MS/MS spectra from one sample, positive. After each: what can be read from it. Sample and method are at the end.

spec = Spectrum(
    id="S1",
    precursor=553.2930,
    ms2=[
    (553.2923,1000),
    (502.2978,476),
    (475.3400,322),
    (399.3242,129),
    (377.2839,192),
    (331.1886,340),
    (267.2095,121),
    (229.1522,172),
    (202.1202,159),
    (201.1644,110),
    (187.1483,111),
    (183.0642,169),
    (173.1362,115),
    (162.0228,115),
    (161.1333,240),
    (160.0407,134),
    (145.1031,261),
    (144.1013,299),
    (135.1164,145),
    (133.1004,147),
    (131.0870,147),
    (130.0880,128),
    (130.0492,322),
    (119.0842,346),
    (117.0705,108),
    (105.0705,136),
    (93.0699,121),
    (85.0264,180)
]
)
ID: Small ions: 135.1164 C10H15+, 133.1004 C10H13+, 130.0492 C5H8NO3+, 93.0699 C7H9+. Retention time: 147 s.

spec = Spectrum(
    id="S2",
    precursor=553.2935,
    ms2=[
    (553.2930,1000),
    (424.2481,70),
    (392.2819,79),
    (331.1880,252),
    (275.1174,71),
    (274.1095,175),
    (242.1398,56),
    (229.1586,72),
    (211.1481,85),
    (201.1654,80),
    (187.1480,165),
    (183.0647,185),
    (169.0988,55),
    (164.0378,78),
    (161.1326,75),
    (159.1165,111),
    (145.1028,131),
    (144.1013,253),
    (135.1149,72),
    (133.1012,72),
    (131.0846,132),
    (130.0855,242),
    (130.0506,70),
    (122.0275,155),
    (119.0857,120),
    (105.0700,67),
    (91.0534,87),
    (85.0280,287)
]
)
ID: Small ions: 161.1326 C12H17+, 159.1165 C12H15+, 133.1012 C10H13+, 131.0846 C10H11+, 119.0857 C9H11+, 105.0700 C8H9+, 91.0534 C7H7+, 85.0280 C4H5O2+. Retention time: 150 s.

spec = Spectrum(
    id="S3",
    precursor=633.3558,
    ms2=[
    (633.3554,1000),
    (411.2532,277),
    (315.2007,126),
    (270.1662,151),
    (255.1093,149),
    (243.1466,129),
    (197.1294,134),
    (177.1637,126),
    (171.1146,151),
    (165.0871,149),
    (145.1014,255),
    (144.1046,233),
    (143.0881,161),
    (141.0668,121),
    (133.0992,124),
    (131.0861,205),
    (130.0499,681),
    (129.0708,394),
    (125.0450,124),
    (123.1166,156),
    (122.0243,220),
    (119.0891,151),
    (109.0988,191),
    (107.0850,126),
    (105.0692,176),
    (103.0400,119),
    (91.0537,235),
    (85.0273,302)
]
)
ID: Small ions: 145.1014 C11H13+, 131.0861 C10H11+, 130.0499 C5H8NO3+, 123.1166 C9H15+, 107.0850 C8H11+, 105.0692 C8H9+, 91.0537 C7H7+. Retention time: 179 s.

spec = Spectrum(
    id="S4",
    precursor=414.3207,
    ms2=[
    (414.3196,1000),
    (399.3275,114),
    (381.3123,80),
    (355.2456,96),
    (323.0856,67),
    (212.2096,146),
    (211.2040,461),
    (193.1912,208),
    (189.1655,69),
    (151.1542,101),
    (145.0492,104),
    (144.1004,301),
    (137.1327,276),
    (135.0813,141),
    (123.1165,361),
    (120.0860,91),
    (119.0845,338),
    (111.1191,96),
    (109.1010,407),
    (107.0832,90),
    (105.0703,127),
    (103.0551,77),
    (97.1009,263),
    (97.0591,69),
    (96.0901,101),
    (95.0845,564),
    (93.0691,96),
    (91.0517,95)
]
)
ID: Ion formula probably C23H44NO5+. This scan alone may not settle the call. Retention time: 186 s.

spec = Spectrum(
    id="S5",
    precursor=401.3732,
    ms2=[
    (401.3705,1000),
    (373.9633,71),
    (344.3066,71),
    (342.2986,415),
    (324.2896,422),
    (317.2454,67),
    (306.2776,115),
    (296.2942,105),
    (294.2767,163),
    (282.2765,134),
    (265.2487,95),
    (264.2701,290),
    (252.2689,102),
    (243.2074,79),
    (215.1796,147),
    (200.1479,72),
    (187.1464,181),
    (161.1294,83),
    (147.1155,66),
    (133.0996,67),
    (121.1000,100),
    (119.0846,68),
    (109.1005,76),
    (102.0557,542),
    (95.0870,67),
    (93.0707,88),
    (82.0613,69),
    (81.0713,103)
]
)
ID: Mass differences fit C3H9N to 342.2986. Small ions: 119.0846 C9H11+, 109.1005 C8H13+. Retention time: 187 s.

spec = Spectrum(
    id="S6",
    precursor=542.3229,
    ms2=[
    (542.3201,101,"C28H49NO7P+ (precursor)"),
    (524.3132,39),
    (482.2278,65),
    (481.2261,103),
    (461.5190,37),
    (364.1754,37),
    (355.1140,37),
    (268.9631,37),
    (258.1113,60,"C15H16NO3+"),
    (255.0763,48,"C12H16O4P+"),
    (186.0795,52),
    (185.0750,61),
    (184.0727,1000,"C5H15NO4P+"),
    (161.1357,51),
    (158.0590,36),
    (156.0848,46),
    (155.0888,39),
    (148.0038,56),
    (145.0851,37),
    (137.0653,42),
    (134.1042,41),
    (127.0079,37),
    (126.0201,36),
    (125.0011,136),
    (104.1081,197),
    (95.0846,41,"C7H11+"),
    (86.0936,74),
    (82.0766,42)
]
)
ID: Tentatively the lipid LPC 20:5 (C28H48NO7P, [M+H]+). Confidence 0.64. Retention time: 190 s.

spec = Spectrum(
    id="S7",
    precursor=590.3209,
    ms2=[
    (590.3182,75,"C30H50NNaO7P+ (precursor)"),
    (533.2514,128),
    (532.2480,246),
    (531.2477,1000,"C27H41NaO7P+"),
    (473.1862,61),
    (407.2545,68),
    (386.2711,44),
    (385.2684,57),
    (355.2207,48),
    (246.9915,46),
    (184.0718,61),
    (176.9893,70),
    (164.9927,64,"C2H7NaO5P+"),
    (157.1002,57,"C12H13+"),
    (146.9807,239,"C2H5NaO4P+"),
    (145.1004,68,"C11H13+"),
    (140.0649,46),
    (135.0860,46),
    (133.1029,110),
    (117.0704,50,"C9H9+"),
    (109.1042,90),
    (109.0697,43),
    (107.0864,43),
    (105.1105,105),
    (104.1066,290,"C5H14NO+"),
    (95.0845,48,"C7H11+"),
    (91.0535,47,"C7H7+"),
    (86.0950,73)
]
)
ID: Tentatively the lipid LPC 22:6 (C30H50NO7P, [M+Na]+). Confidence 0.59. Retention time: 206 s.

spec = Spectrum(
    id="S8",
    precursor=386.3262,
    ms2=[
    (386.3260,913,"C22H44NO4+ (precursor)"),
    (327.2495,325),
    (315.6761,49),
    (296.3003,66),
    (243.2321,112,"C15H31O2+"),
    (225.2250,63),
    (218.1337,51),
    (216.0794,66),
    (207.1980,62),
    (185.0063,51),
    (149.1210,46),
    (146.1087,51),
    (145.1043,57),
    (144.1030,379),
    (137.1352,126),
    (135.1185,46),
    (134.1088,49),
    (131.0934,58),
    (129.0785,65),
    (126.0246,52),
    (123.1115,54),
    (121.1027,58),
    (109.0979,92),
    (109.0531,52),
    (86.0315,62),
    (85.0284,1000,"C4H5O2+"),
    (84.0804,82,"C5H10N+"),
    (83.0863,62)
]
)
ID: Ion formula C22H44NO4+; adduct and structure open. This scan alone may not settle the call. Confidence 0.95. Retention time: 215 s.

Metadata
Species: Mus musculus
Acquired on: impact
Study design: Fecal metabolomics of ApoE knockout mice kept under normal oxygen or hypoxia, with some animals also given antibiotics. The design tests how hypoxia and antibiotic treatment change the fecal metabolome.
Genotype: ApoE knockout
Material: feces
Dataset: ApoE-Knockout Mice Hypoxia Antibiotics
